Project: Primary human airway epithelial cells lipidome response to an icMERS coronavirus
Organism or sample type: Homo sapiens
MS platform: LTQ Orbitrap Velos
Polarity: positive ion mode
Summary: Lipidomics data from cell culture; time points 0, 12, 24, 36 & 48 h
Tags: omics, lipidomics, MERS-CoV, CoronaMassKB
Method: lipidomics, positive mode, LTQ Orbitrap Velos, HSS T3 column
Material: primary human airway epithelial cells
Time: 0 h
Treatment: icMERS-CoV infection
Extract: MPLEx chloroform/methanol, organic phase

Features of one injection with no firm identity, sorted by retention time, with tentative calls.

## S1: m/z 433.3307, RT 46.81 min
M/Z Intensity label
95.0854 0.06 C7H11+
97.1007 0.05 C7H13+
98.9840 0.42
109.1008 0.08 C8H13+
111.1167 0.05 C8H15+
118.1223 0.04
121.1011 0.04
123.1167 0.08 C9H15+
135.1167 0.03
137.0975 0.03
137.1326 0.02
149.0230 1.00 C8H5O3+
149.0592 0.05 C9H9O2+
150.0624 0.02
163.1488 0.02
171.9906 0.02
208.9538 0.03
210.9499 0.04
293.0867 0.02
321.2755 0.03
415.3933 0.02
Result: Tentative composition C27H45O4+.
Structure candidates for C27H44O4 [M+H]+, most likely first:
  2-O-decyl 1-O-nonyl benzene-1,2-dicarboxylate, CCCCCCCCCCOC(=O)c1ccccc1C(=O)OCCCCCCCCC: 16%
  other: 84%

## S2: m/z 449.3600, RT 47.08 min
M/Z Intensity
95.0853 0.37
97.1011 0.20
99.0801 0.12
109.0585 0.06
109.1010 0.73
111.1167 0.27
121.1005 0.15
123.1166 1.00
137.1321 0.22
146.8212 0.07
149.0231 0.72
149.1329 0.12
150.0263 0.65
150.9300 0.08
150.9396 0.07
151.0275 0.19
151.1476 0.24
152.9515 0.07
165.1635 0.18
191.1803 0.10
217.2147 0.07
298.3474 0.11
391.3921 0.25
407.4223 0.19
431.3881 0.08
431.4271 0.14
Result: Low-mass fragments fit 165.1635 C12H21+, 151.1476 C11H19+, 149.1329 C11H17+, 137.1321 C10H17+, 123.1166 C9H15+, 121.1005 C9H13+, 111.1167 C8H15+, 109.1010 C8H13+, 97.1011 C7H13+, 95.0853 C7H11+. Formula: undetermined. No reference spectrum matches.

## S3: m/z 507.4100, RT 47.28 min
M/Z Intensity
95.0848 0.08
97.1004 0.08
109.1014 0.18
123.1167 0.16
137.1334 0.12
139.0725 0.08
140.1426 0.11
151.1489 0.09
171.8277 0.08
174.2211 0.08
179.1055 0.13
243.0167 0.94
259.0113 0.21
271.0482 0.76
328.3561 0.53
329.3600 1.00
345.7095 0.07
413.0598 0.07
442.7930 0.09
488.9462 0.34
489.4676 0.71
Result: Low-mass fragments fit 140.1426 C9H18N+, 123.1167 C9H15+, 109.1014 C8H13+, 97.1004 C7H13+, 95.0848 C7H11+. Formula: undetermined. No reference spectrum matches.

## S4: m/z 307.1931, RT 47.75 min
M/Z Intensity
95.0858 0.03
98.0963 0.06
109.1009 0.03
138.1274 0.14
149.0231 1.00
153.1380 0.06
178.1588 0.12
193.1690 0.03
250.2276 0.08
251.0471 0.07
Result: Low-mass fragments fit 153.1380 C9H17N2+, 138.1274 C9H16N+, 98.0963 C6H12N+. Formula: undetermined. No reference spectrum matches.

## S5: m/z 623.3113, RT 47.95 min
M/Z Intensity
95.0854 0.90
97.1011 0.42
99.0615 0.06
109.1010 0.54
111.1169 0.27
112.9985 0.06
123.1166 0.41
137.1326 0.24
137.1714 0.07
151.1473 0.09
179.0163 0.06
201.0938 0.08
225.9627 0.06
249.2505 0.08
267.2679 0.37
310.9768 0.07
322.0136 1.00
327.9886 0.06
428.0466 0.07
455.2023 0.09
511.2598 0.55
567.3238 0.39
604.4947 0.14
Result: Low-mass fragments fit 151.1473 C11H19+, 137.1326 C10H17+, 123.1166 C9H15+, 111.1169 C8H15+, 109.1010 C8H13+, 97.1011 C7H13+, 95.0854 C7H11+. Formula: undetermined. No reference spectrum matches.

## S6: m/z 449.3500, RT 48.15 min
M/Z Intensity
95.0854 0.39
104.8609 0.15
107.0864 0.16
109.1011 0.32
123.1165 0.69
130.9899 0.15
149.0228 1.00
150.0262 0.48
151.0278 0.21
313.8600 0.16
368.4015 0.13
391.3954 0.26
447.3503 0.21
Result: Low-mass fragments fit 123.1165 C9H15+, 109.1011 C8H13+, 95.0854 C7H11+. Formula: undetermined. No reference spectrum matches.

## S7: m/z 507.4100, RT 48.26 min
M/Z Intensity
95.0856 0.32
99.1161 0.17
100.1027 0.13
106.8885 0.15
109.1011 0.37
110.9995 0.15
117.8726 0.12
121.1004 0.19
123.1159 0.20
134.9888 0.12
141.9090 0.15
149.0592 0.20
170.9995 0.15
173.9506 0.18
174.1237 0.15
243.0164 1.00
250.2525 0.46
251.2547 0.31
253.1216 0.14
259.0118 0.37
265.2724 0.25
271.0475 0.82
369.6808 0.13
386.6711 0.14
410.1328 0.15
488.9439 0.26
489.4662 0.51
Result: Low-mass fragments fit 123.1159 C9H15+, 121.1004 C9H13+, 109.1011 C8H13+, 99.1161 C7H15+, 95.0856 C7H11+. Formula: undetermined. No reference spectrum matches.

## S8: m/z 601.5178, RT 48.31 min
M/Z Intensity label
91.0540 0.08 C7H7+
93.0698 0.24 C7H9+
95.0854 1.00 C7H11+
97.1010 0.31 C7H13+
105.0696 0.05 C8H9+
107.0854 0.23 C8H11+
109.1010 0.55 C8H13+
111.0807 0.04
111.1167 0.15 C8H15+
113.0957 0.05 C7H13O+
119.0852 0.08 C9H11+
121.1010 0.49 C9H13+
123.1165 0.29 C9H15+
133.1008 0.08 C10H13+
135.1165 0.37 C10H15+
137.1321 0.16 C10H17+
139.1115 0.04
147.1163 0.09 C11H15+
149.1321 0.20 C11H17+
151.1477 0.05 C11H19+
153.1273 0.04
154.1197 0.06
161.1320 0.07 C12H17+
163.1475 0.11 C12H19+
165.1635 0.03
175.1480 0.06 C13H19+
177.1632 0.06 C13H21+
219.2102 0.04
237.2208 0.09 C16H29O+
247.2415 0.05 C18H31+
263.2369 0.06 C18H31O+
265.2514 0.10 C18H33O+
284.3307 0.19
291.2673 0.04 C20H35O+
296.3319 0.04
601.5186 0.77 C39H69O4+ (precursor)
Result: Ion C39H69O4+, likely [M+H-H2O]+ of C39H70O5; structure open.

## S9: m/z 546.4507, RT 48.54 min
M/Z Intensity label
100.1119 1.00 C6H14N+
133.0856 0.05
138.1274 0.10 C9H16N+
247.2043 0.02
264.2680 0.12 C18H34N+
291.2309 0.03
363.3232 0.06
434.3236 0.03
486.4281 0.02
518.4531 0.08
528.4741 0.05
Result: Tentative composition C34H60NO4+.

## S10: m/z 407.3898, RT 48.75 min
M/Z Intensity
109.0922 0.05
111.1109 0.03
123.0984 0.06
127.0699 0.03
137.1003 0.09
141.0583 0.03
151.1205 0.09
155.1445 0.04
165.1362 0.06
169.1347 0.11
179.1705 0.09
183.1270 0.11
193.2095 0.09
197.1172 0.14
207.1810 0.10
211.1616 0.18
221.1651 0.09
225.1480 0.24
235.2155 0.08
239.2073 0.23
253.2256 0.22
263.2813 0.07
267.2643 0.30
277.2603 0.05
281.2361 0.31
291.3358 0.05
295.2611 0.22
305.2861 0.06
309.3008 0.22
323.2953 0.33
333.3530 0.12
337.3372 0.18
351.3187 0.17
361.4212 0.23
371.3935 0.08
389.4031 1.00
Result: Ion formula C27H51O2+; adduct and structure open. This scan alone may not settle the call. Some main peaks are unassigned, so the spectrum may be mixed.

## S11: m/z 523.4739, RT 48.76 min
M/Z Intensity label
95.0854 1.00 C7H11+
97.1010 0.24 C7H13+
109.1010 0.67 C8H13+
111.1167 0.13 C8H15+
123.1166 0.34 C9H15+
137.1322 0.14 C10H17+
151.1479 0.05 C11H19+
165.1628 0.02
193.1949 0.03
211.2052 0.14 C14H27O+
221.2257 0.02
239.2365 0.08 C16H31O+
523.4721 0.31 C33H63O4+ (precursor)
Result: Tentative composition C33H63O4+.

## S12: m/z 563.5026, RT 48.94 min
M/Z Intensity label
93.0698 0.04 C7H9+
95.0855 0.45 C7H11+
97.0650 0.01
97.1011 0.25 C7H13+
99.0804 0.01
107.0854 0.05 C8H11+
109.1011 0.30 C8H13+
111.0804 0.02 C7H11O+
111.1168 0.08 C8H15+
113.0961 0.02 C7H13O+
121.1010 0.18 C9H13+
123.1166 0.16 C9H15+
125.0957 0.01
125.1326 0.02 C9H17+
127.1116 0.02
135.1166 0.21 C10H15+
137.1323 0.10 C10H17+
139.1115 0.06 C9H15O+
140.1433 0.02
149.1323 0.08 C11H17+
151.1479 0.06 C11H19+
153.1272 0.05 C10H17O+
163.1476 0.03 C12H19+
165.1635 0.02 C12H21+
179.1799 0.01
219.2108 0.02 C16H27+
221.2252 0.02
233.2257 0.09 C17H29+
237.2209 0.05 C16H29O+
239.2366 0.10 C16H31O+
251.2365 0.17 C17H31O+
253.2522 0.03 C17H33O+
265.2519 0.01
563.5030 1.00 C36H67O4+ (precursor)
Result: Tentative composition C36H67O4+.

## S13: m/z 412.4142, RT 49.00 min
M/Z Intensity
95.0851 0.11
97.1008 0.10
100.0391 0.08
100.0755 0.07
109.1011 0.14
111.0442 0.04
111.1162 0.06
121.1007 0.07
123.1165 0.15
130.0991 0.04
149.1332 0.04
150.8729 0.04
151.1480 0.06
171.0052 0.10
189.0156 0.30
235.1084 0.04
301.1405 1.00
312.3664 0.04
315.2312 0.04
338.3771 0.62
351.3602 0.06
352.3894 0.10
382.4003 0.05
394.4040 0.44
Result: Precursor loses H2O to 394.4040. Low-mass fragments fit 151.1480 C11H19+, 123.1165 C9H15+, 121.1007 C9H13+, 111.1162 C8H15+, 109.1011 C8H13+, 100.0755 C5H10NO+, 100.0391 C4H6NO2+, 97.1008 C7H13+, 95.0851 C7H11+. Formula: undetermined. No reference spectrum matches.

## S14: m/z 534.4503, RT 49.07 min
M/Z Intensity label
93.1010 0.08
95.0860 0.11 C7H11+
109.1005 0.10 C8H13+
123.1165 0.12 C9H15+
146.0497 0.06
196.8799 0.08
207.1376 0.24 C13H19O2+
252.2692 0.18 C17H34N+
264.2681 1.00 C18H34N+
275.1073 0.07
282.2788 0.22 C18H36NO+
288.9082 0.40
291.0284 0.07
300.9103 0.21
306.9190 0.30
322.9158 0.10
328.3564 0.62 C21H46NO+
337.0646 0.08
339.9490 0.08
367.1100 0.16
376.9231 0.07
408.4169 0.06
415.8579 0.13
423.1714 0.40
433.8732 0.10
450.4293 0.07 C29H56NO2+ (C4H4O2 lost)
474.8698 0.34
488.4813 0.10
492.8874 0.14
527.5224 0.08
Result: Tentative composition C33H60NO4+.

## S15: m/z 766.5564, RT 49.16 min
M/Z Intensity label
91.0542 0.03
93.0701 0.03
95.0854 0.05 C7H11+
97.1007 0.02
104.1068 0.15
105.0687 0.02
107.0855 0.02
109.1007 0.02
119.0853 0.05 C9H11+
120.9665 0.03
121.1009 0.03
124.9998 0.03
133.0850 0.04
133.1011 0.03
135.1166 0.02
145.1003 0.02
146.9812 0.05
184.0729 1.00 C5H15NO4P+
185.0765 0.18
186.0774 0.07
192.0026 0.05
245.2267 0.04 C18H29+
291.2313 0.02
330.2733 0.02
339.2886 0.11 C21H39O3+
377.2677 0.04 C23H37O4+
409.1710 0.05
428.2570 0.03
431.2159 0.14
490.2886 0.05
575.4932 0.02
583.3824 0.04
625.5153 0.09 C34H74O7P+ (C6H7NO3 lost)
Result: Tentative composition C40H81NO10P+. Likely class: Glycerophospholipids.

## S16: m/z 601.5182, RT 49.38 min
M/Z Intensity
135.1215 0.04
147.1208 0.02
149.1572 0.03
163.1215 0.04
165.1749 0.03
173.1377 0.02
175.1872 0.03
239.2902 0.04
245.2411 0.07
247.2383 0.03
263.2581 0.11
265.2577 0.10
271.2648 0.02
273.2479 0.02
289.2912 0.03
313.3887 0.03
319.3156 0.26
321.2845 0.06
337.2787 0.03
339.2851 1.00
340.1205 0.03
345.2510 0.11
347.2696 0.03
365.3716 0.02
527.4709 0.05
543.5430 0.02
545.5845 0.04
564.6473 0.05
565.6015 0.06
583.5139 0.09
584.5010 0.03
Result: Tentative composition C39H69O4+. Some main peaks are unassigned, so the spectrum may be mixed.
